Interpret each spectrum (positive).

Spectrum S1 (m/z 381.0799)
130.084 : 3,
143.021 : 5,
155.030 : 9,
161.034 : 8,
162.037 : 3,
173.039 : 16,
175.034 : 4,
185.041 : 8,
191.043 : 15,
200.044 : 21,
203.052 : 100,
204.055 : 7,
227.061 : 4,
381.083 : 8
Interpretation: The ion is C15H18NaO10+. This scan alone may not settle the call. (p = 0.92). RT 0.3 min.
Peaks:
155.030 C5H8NaO4+
185.041 C6H10NaO5+
200.044 C10H9NaO3+•
203.052 C6H12NaO6+

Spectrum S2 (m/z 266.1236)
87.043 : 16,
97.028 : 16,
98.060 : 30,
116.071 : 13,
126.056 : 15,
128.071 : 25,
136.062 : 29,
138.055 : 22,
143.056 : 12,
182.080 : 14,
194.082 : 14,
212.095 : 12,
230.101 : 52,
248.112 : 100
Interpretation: Likely formula C10H19NO7 ([M+H]+, ion C10H20NO7+). This scan alone may not settle the call. (p = 0.93). RT 0.3 min.
Chance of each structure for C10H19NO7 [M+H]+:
1-[(3-carboxypropyl)amino]-1-deoxy-fructofuranose, O=C(O)CCCNCC1(O)OC(CO)C(O)C1O, p=10%
not listed, p=90%
Peaks:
87.043 C4H7O2+
97.028 C5H5O2+
98.060 C5H8NO+
126.056 C6H8NO2+
128.071 C6H10NO2+
138.055 C7H8NO2+
182.080 C9H12NO3+
194.082 C10H12NO3+
248.112 C10H18NO6+

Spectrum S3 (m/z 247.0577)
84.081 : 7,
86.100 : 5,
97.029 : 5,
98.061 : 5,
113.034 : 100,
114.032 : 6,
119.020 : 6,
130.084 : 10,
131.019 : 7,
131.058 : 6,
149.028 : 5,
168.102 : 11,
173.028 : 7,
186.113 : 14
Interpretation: By mass alone: 113.034 C4H5N2O2+, 84.081 C5H10N+. Formula: undetermined. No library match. RT 0.4 min.

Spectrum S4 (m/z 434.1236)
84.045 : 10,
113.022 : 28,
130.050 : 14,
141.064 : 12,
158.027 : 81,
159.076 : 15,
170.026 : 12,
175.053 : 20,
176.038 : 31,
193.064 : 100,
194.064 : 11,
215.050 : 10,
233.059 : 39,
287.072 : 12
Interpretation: Likely formula C16H23N3O9S ([M+H]+, ion C16H24N3O9S+). This scan alone may not settle the call. (p = 0.78). RT 0.5 min.
Peaks:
84.045 C4H6NO+
113.022 C5H5O3+
130.050 C5H8NO3+
158.027 C6H8NO2S+
159.076 C6H11N2O3+
170.026 C7H8NO2S+
176.038 C6H10NO3S+
215.050 C4H11N2O8+
287.072 C14H13N3O2S+•

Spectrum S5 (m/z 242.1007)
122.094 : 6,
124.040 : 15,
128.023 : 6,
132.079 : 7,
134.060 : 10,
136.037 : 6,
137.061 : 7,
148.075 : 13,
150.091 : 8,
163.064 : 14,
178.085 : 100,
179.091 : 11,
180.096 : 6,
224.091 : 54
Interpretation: Ion formula probably C9H17NNaO5+. This ion alone may not settle the call. RT 0.7 min.

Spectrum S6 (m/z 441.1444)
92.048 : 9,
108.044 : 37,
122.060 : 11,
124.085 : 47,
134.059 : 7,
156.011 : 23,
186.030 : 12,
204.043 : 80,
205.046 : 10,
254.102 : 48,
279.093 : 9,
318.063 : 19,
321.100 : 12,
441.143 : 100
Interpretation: Likely Cc1cc(C)nc(NS(=O)(=O)c2ccc(NC3OC(CO)C(O)C(O)C3O)cc2)n1 (C18H24N4O7S, [M+H]+). (p = 0.75). RT 1.1 min.
Chance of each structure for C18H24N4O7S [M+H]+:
Cc1cc(C)nc(NS(=O)(=O)c2ccc(NC3OC(CO)C(O)C(O)C3O)cc2)n1, p=75%
not listed, p=25%
Peaks:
92.048 C6H6N+
108.044 C6H6NO+
122.060 C7H8NO+
134.059 C8H8NO+
156.011 C6H6NO2S+
254.102 C12H16NO5+ (*c1ccc(NC2OC(CO)C(O)C(O)C2O)cc1)
279.093 C8H15N4O7+
318.063 C12H16NO7S+ (*S(=O)(=O)c1ccc(NC2OC(CO)C(O)C(O)C2O)cc1)
441.143 C18H25N4O7S+ precursor

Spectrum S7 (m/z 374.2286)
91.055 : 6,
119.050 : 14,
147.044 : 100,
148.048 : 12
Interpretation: Likely formula C17H31N3O6 ([M+H]+, ion C17H32N3O6+). This scan alone may not settle the call. (p = 0.85). RT 1.8 min.
Chance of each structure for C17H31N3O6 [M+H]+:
Ile-Ile-Glu, CCC(C)C(N)C(=O)NC(C(=O)NC(CCC(=O)O)C(=O)O)C(C)CC, p=5%
Leu-Leu-Glu, CC(C)CC(N)C(=O)NC(CC(C)C)C(=O)NC(CCC(=O)O)C(=O)O, p=5%
Ile-Leu-Glu, CCC(C)C(N)C(=O)NC(CC(C)C)C(=O)NC(CCC(=O)O)C(=O)O, p=4%
not listed, p=86%
Peaks:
91.055 C7H7+
147.044 C9H7O2+

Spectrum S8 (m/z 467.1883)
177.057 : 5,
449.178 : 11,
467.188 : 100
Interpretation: Likely formula C21H32O10 ([M+Na]+, ion C21H32NaO10+). This scan alone may not settle the call. (p = 0.91). RT 2.0 min.
Peaks:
449.178 C21H30NaO9+
467.188 C21H32NaO10+ precursor

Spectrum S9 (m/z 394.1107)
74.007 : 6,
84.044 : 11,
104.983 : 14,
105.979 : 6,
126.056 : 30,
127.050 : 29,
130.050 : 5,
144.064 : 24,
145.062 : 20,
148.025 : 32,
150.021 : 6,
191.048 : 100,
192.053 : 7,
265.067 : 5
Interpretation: Ion formula probably C14H24N3O6S2+. (p = 0.67). RT 3.0 min.
Chance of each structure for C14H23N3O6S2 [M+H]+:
C=CCSSCC(NC(=O)CCC(N)C(=O)O)C(=O)NC(C)C(=O)O (in silico), p=13%
not listed, p=87%
Peaks:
84.044 C4H6NO+
104.983 C3H5S2+
126.056 C6H8NO2+
127.050 C5H7N2O2+
130.050 C5H8NO3+
144.064 C6H10NO3+
148.025 C5H10NS2+
150.021 C4H8NO3S+
265.067 C9H17N2O3S2+

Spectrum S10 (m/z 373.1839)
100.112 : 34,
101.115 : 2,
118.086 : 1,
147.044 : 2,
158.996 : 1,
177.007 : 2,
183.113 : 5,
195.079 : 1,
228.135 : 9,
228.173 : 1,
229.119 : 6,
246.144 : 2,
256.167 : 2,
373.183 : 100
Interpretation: The ion is C16H30NaO8+. This scan alone may not settle the call. RT 3.0 min.

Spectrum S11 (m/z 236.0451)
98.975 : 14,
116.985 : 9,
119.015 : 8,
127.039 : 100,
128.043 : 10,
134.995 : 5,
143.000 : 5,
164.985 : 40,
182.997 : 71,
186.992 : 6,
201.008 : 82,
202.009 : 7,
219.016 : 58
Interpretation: Neutral losses: H2O + NH3 to 201.008. Formula: undetermined. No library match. RT 3.1 min.

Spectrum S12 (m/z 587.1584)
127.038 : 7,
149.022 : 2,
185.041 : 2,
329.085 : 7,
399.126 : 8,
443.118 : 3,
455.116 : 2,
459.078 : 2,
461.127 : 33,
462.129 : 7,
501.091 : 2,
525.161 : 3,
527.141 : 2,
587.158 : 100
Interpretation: [M+Na]+ of C23H32O16; a weak lead is Cc1occc(=O)c1OC1OC(COC(=O)CC(C)(O)CC(=O)O)C(O)C(O)C1OC1OCC(O)(CO)C1O or something close to it. (p = 0.67). RT 3.1 min.
Chance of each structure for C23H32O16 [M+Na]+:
Cc1occc(=O)c1OC1OC(COC(=O)CC(C)(O)CC(=O)O)C(O)C(O)C1OC1OCC(O)(CO)C1O, p=67%
not listed, p=33%
Peaks:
127.038 C6H7O3+
185.041 C6H10NaO5+
329.085 C12H18NaO9+
399.126 C16H24NaO10+
443.118 C19H23O12+
455.116 C18H24NaO12+
587.158 C23H32NaO16+ precursor

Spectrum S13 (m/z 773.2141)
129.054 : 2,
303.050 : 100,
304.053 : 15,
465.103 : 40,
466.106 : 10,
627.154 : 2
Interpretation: [M+H]+ of C33H40O21; a weak lead is CC1OC(OCC2OC(Oc3cc(O)c4c(=O)c(OC5OC(CO)C(O)C(O)C5O)c(-c5ccc(O)c(O)c5)oc4c3)C(O)C(O)C2O)C(O)C(O)C1O or something close to it. (p = 0.53). RT 3.2 min.
Peaks:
303.050 C15H11O7+
465.103 C21H21O12+

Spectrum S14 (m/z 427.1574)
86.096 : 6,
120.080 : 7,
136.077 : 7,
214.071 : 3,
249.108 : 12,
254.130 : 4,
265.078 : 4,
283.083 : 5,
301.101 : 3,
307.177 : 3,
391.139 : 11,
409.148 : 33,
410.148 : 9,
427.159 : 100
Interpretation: Ion formula probably C16H23N6O8+. This scan alone may not settle the call. RT 3.2 min.

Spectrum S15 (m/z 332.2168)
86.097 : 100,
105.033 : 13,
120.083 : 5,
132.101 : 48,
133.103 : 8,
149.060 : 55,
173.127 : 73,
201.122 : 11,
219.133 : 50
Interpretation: [M+H]+ of C15H29N3O5; a weak lead is Leu-Ser-Ile, CCC(C)C(NC(=O)C(CO)NC(=O)C(N)CC(C)C)C(=O)O or something close to it. (p = 0.50). RT 3.5 min.
Chance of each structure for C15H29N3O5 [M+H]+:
Ile-Ser-Ile, CCC(C)C(N)C(=O)NC(CO)C(=O)NC(C(=O)O)C(C)CC, p=11%
Leu-Ser-Leu, CC(C)CC(N)C(=O)NC(CO)C(=O)NC(CC(C)C)C(=O)O, p=6%
Ile-Ser-Leu, CCC(C)C(N)C(=O)NC(CO)C(=O)NC(CC(C)C)C(=O)O, p=4%
Leu-Ser-Ile, CCC(C)C(NC(=O)C(CO)NC(=O)C(N)CC(C)C)C(=O)O, p=4%
not listed, p=75%
Peaks:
86.097 C5H12N+
105.033 C7H5O+
132.101 C6H14NO2+
149.060 C9H9O2+
201.122 C9H17N2O3+
219.133 C9H19N2O4+

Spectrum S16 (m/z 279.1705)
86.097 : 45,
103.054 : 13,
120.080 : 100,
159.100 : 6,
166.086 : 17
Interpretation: [M+H]+ of C15H22N2O3; a weak lead is H-Ile-Phe, CCC(C)C(N)C(=O)NC(Cc1ccccc1)C(=O)O or something close to it. (p = 0.64). RT 3.5 min.
Chance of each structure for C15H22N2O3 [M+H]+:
H-Leu-Phe-OH, CC(C)CC(N)C(=O)NC(Cc1ccccc1)C(=O)O, p=30%
H-Ile-Phe, CCC(C)C(N)C(=O)NC(Cc1ccccc1)C(=O)O, p=12%
H-Phe-Leu-OH, CC(C)CC(NC(=O)C(N)Cc1ccccc1)C(=O)O, p=11%
Phenylalanylisoleucine, CCC(C)C(NC(=O)C(N)Cc1ccccc1)C(=O)O, p=3%
not listed, p=44%
Peaks:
103.054 C8H7+
120.080 C8H10N+
166.086 C9H12NO2+

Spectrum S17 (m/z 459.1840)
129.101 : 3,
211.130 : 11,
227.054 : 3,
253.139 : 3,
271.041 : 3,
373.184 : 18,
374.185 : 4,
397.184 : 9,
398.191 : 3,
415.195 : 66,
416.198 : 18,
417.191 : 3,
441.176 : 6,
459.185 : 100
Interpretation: Likely formula C19H32O11 ([M+Na]+, ion C19H32NaO11+). RT 3.6 min.

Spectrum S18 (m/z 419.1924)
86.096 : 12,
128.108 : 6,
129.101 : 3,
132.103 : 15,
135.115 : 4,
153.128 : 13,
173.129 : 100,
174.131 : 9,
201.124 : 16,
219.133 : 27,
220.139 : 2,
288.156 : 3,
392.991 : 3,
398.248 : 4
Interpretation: [M+H]+ of C20H26N4O6; a weak lead is CC(C)C(NC(=O)C(N)CC(=O)O)C(=O)NC(Cc1c[nH]c2ccccc12)C(=O)O or something close to it. Class: Polypeptides. This scan alone may not settle the call. (p = 0.68). RT 3.6 min.
Chance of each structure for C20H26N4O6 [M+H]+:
CC(C)C(NC(=O)C(N)CC(=O)O)C(=O)NC(Cc1c[nH]c2ccccc12)C(=O)O, p=68%
not listed, p=32%
Peaks:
86.096 C5H12N+
153.128 C10H17O+
173.129 C8H17N2O2+
219.133 C9H19N2O4+

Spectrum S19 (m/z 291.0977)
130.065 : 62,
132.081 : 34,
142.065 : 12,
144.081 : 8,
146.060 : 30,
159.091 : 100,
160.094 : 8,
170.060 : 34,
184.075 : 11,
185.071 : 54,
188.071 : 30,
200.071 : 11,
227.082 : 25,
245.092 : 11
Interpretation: [M+H]+ of C14H14N2O5; best candidate, uncertain: Malonyltryptophan, O=C(O)CC(=O)NC(Cc1c[nH]c2ccccc12)C(=O)O. (p = 0.67). RT 3.6 min.
Chance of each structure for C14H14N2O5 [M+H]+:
Malonyltryptophan, O=C(O)CC(=O)NC(Cc1c[nH]c2ccccc12)C(=O)O, p=67%
not listed, p=33%
Peaks:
130.065 C9H8N+
132.081 C9H10N+
142.065 C10H8N+
144.081 C10H10N+
146.060 C9H8NO+
159.091 C10H11N2+
170.060 C11H8NO+
184.075 C12H10NO+
185.071 C11H9N2O+
188.071 C11H10NO2+
200.071 C12H10NO2+
227.082 C13H11N2O2+
245.092 C13H13N2O3+

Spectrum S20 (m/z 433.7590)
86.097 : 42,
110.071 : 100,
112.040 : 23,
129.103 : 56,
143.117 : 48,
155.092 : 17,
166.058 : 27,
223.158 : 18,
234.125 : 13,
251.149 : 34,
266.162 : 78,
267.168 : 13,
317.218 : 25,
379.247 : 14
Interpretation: By mass alone: 155.092 C6H11N4O+, 129.103 C6H13N2O+, 110.071 C5H8N3+, 86.097 C5H12N+. Possible markers: 110.071 (histidine immonium), 86.097 (leucine or isoleucine immonium). Formula: undetermined. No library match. RT 3.7 min.

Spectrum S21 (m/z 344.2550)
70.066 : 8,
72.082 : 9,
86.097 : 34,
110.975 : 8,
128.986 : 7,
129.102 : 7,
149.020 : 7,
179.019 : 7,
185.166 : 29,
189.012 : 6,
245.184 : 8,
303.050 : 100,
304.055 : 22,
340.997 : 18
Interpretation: The ion is C17H34N3O4+. This scan alone may not settle the call. Much of the strong signal is not assigned to this ion. RT 3.8 min.

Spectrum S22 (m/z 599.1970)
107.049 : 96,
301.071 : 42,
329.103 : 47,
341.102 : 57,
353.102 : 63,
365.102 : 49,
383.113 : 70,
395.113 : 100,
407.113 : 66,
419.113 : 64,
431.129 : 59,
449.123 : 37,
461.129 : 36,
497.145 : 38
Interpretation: The ion is C27H35O15+. RT 3.8 min.

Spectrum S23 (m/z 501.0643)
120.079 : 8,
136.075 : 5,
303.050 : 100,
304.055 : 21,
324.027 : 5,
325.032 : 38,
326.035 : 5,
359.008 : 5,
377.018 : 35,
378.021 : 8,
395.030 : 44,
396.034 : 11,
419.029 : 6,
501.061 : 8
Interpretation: [M+Na]+ of C21H18O13; a weak lead is Quercetin-3-O-glucuronide, O=C(O)C1OC(Oc2c(-c3ccc(O)c(O)c3)oc3cc(O)cc(O)c3c2=O)C(O)C(O)C1O or something close to it. Class: Flavonoids. (p = 0.62). RT 3.8 min.
Chance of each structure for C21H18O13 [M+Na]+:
Quercetin-3-O-glucuronide, O=C(O)C1OC(Oc2c(-c3ccc(O)c(O)c3)oc3cc(O)cc(O)c3c2=O)C(O)C(O)C1O, p=29%
Hypolaetin 8-glucuronide, O=C(O)C1OC(Oc2c(O)cc(O)c3c(=O)cc(-c4ccc(O)c(O)c4)oc23)C(O)C(O)C1O, p=7%
O=C(O)C1OC(Oc2cc3oc(-c4ccc(O)c(O)c4)cc(=O)c3c(O)c2O)C(O)C(O)C1O, p=5%
not listed, p=59%
Peaks:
303.050 C15H11O7+
325.032 C15H10NaO7+
501.061 C21H18NaO13+ precursor

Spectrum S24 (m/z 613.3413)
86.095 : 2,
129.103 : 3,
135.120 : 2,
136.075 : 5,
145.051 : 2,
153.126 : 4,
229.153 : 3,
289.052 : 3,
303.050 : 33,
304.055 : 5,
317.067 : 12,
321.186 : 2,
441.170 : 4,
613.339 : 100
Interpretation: The ion is C26H54NaO14+. This ion alone may not settle the call. RT 3.9 min.

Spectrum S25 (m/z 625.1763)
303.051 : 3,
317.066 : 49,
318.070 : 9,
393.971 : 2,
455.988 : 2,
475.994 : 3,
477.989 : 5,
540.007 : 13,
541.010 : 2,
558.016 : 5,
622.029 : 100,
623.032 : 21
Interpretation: The ion is C28H33O16+. Much of the strong signal is not assigned to this ion. RT 4.0 min.

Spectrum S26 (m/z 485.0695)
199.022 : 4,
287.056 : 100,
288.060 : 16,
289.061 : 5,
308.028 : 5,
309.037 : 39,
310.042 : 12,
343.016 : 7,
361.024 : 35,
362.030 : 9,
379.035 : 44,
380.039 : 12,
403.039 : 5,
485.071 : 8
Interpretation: The ion is C21H18NaO12+. RT 4.0 min.

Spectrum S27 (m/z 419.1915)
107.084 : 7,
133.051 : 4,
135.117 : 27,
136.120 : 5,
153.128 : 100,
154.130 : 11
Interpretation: Ion formula probably C19H31O10+. (p = 0.75). RT 4.3 min.
Peaks:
135.117 C10H15+
153.128 C10H17O+

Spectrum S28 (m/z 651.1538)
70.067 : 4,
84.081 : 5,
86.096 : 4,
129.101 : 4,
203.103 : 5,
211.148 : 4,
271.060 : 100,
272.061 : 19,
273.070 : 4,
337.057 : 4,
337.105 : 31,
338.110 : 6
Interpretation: Ion formula probably C29H31O17+. This ion alone may not settle the call. (p = 0.52). RT 4.3 min.
Peaks:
211.148 C16H19+
271.060 C15H11O5+

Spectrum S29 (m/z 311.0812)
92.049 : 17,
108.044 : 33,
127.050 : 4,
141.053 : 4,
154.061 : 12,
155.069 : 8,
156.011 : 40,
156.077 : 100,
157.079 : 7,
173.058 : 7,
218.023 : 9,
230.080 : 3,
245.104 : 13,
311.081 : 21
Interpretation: Likely Sulfadimethoxine, COc1cc(NS(=O)(=O)c2ccc(N)cc2)nc(OC)n1 (C12H14N4O4S, [M+H]+). Class: Benzene and substituted derivatives. (p = 0.79). RT 4.4 min.
Chance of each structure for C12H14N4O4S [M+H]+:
Sulfadimethoxine, COc1cc(NS(=O)(=O)c2ccc(N)cc2)nc(OC)n1, p=79%
sulphamoprine, COc1cc(OC)nc(NS(=O)(=O)c2ccc(N)cc2)n1, p=9%
Sulfadoxine, COc1ncnc(NS(=O)(=O)c2ccc(N)cc2)c1OC, p=5%
not listed, p=7%
Peaks:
92.049 C6H6N+ (*c1ccc(N)cc1)
108.044 C6H6NO+
154.061 C6H8N3O2+ (*Nc1cc(OC)nc(OC)n1)
156.011 C6H6NO2S+ (*S(=O)(=O)c1ccc(N)cc1)
156.077 C6H10N3O2+ (*Nc1cc(OC)nc(OC)n1)
218.023 C6H8N3O4S+ (*S(=O)(=O)Nc1cc(OC)nc(OC)n1)
245.104 C12H13N4O2+
311.081 C12H15N4O4S+ precursor

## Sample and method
Source given for the study: food metagenome
Instrument: maXis
Method: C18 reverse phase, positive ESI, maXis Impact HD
Material: food
Extract: ethanol-water
Study: GFOP - Food - Plate1-26;28
Tags: Food, Global FoodOmics, GFOP, Beverage
